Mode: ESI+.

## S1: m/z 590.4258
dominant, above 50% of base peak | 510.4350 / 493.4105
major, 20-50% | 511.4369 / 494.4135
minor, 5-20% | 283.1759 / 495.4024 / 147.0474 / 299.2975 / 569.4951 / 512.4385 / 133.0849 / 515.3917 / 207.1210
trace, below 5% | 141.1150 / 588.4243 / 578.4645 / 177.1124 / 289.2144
Ion formula probably C31H60NO9+. The call may need more than this one scan. Observed at 8.1 min.

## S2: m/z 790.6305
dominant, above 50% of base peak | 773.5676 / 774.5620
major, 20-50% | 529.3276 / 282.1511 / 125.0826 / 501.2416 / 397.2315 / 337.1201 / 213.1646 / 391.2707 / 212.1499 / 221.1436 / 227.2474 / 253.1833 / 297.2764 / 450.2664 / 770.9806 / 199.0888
Ion formula probably C44H89NO8P+. This scan alone may not settle the call. Observed at 6.8 min.

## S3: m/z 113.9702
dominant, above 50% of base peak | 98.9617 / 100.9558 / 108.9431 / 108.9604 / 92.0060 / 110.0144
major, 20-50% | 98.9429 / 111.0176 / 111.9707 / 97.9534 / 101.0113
Likely inorganic or metal-containing ion. This scan alone may not settle the call. Observed at 9.9 min.

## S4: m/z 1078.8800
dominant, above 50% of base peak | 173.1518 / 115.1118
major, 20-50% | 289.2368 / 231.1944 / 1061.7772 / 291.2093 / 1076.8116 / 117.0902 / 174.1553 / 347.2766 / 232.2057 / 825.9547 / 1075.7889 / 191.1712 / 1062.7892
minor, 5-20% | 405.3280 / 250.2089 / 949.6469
Ion formula probably C71H116NO6+. This scan alone may not settle the call. Observed at 8.5 min.
Peak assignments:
  m/z 347.2766 C19H39O5+
  m/z 291.2093 C22H27+
  m/z 289.2368 C16H33O4+
  m/z 232.2057 C16H26N+
  m/z 231.1944 C13H27O3+
  m/z 173.1518 C10H21O2+
  m/z 117.0902 C6H13O2+
  m/z 115.1118 C7H15O+

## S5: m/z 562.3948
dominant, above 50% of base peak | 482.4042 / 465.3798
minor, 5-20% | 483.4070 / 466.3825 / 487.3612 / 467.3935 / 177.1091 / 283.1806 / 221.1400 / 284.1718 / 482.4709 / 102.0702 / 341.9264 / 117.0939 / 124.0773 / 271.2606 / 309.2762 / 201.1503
Ion formula probably C29H56NO9+. This scan alone may not settle the call. Observed at 7.0 min.

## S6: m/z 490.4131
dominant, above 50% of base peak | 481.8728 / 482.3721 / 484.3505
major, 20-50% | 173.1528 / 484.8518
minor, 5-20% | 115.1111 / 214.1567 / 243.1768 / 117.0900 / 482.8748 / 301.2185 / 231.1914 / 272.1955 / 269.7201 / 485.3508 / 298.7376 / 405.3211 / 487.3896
Ion formula probably C27H56NO6+. This scan alone may not settle the call. Some main peaks are unassigned, so the spectrum may be mixed. Observed at 8.1 min.

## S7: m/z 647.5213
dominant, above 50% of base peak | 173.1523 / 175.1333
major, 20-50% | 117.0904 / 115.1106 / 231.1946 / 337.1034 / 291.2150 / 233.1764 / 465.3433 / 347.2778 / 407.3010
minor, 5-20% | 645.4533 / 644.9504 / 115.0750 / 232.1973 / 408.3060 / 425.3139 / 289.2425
Ion formula probably C35H71N2O8+. Another ion of the same compound would help confirm this. Observed at 9.3 min.
Peak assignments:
  m/z 465.3433 C24H49O8+
  m/z 407.3010 C21H43O7+
  m/z 347.2778 C19H39O5+
  m/z 291.2150 C15H31O5+
  m/z 231.1946 C13H27O3+
  m/z 175.1333 C9H19O3+
  m/z 173.1523 C10H21O2+
  m/z 117.0904 C6H13O2+
  m/z 115.1106 C7H15O+
  m/z 115.0750 C6H11O2+

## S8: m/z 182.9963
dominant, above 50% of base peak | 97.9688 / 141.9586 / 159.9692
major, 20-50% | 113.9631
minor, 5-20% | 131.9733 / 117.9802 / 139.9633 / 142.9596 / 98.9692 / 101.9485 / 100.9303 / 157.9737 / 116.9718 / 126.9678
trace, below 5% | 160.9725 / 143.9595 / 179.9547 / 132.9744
Likely inorganic or metal-containing ion. Observed at 10.0 min.

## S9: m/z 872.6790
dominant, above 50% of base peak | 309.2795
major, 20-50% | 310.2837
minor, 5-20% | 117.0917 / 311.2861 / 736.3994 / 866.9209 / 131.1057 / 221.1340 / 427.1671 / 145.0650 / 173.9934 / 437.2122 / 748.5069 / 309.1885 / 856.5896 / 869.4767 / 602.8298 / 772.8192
Ion formula probably C49H95NO9P+. Another ion of the same compound would help confirm this. Observed at 7.6 min.
Peak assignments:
  m/z 309.2795 C20H37O2+
  m/z 173.9934 C5H5NO4P+
  m/z 145.0650 C10H9O+
  m/z 131.1057 C7H15O2+
  m/z 117.0917 C6H13O2+

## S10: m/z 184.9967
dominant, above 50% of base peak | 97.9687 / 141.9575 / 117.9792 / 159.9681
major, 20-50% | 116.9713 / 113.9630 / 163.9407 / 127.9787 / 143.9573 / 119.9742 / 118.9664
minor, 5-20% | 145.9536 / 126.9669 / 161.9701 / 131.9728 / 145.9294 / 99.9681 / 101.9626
Likely inorganic or metal-containing ion. Observed at 9.9 min.

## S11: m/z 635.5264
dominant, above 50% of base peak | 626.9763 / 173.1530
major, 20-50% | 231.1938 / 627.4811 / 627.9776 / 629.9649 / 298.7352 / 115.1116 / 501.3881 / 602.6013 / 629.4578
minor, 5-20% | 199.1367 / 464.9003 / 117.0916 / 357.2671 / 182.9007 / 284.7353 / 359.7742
Ion formula probably C39H71O6+. This scan alone may not settle the call. Observed at 9.0 min.

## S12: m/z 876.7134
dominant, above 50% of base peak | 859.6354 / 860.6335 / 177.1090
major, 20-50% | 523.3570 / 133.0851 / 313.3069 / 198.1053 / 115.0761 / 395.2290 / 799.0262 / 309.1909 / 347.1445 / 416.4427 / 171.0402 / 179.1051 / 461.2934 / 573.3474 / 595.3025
Ion formula probably C56H94NO6+. This scan alone may not settle the call. Observed at 7.8 min.

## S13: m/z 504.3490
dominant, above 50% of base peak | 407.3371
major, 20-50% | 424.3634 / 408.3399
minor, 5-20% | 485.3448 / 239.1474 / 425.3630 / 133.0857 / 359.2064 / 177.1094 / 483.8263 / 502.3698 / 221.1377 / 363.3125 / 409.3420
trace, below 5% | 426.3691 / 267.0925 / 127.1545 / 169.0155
Ion formula probably C24H51NNaO8+. Another ion of the same compound would help confirm this. Observed at 6.5 min.
Peak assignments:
  m/z 407.3371 C22H47O6+ (C2H4NNaO2 lost)
  m/z 239.1474 C10H23O6+
  m/z 221.1377 C10H21O5+
  m/z 177.1094 C8H17O4+
  m/z 133.0857 C6H13O3+

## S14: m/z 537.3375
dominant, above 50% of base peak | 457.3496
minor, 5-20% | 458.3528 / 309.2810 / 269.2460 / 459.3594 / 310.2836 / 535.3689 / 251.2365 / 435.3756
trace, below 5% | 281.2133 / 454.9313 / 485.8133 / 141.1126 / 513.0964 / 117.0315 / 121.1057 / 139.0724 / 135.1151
Ion formula probably C29H49N2O5S+. Observed at 7.5 min.
Possible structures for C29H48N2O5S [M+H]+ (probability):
  CCCCCCCCCCCCCCCCCCC1CC(=O)N(c2ccc(NS(C)(=O)=O)c(O)c2)C1=O, p=37%
  other, p=63%
Peak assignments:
  m/z 459.3594 C28H47N2O3+ (CH2O2S lost)
  m/z 269.2460 C17H33O2+
  m/z 251.2365 C17H31O+
  m/z 139.0724 C3H11N2O4+
  m/z 135.1151 C10H15+
  m/z 117.0315 C8H5O+

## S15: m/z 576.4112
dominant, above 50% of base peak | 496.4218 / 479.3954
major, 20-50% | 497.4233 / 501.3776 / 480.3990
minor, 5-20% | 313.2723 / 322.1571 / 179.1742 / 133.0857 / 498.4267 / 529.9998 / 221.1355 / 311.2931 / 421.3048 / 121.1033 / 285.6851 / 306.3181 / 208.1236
Ion formula probably C30H58NO9+. This scan alone may not settle the call. Observed at 7.5 min.

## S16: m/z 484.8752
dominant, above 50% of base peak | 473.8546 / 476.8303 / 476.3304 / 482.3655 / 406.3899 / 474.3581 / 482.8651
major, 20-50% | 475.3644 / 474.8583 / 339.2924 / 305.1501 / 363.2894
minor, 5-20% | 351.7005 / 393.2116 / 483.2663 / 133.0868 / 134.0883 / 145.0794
Likely inorganic or metal-containing ion. This scan alone may not settle the call. Observed at 7.9 min.

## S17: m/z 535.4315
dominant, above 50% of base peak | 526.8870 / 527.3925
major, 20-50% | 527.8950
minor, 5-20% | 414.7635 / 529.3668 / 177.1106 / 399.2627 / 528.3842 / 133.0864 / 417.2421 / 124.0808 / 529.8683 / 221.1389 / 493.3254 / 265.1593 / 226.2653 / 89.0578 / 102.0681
Ion formula probably C28H59N2O7+. Another ion of the same compound would help confirm this. Observed at 7.7 min.

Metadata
Source: Homo sapiens
MS platform: maXis
Preparation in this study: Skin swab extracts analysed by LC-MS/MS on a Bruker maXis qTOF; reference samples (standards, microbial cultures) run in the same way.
Run details: material: skin swab
Data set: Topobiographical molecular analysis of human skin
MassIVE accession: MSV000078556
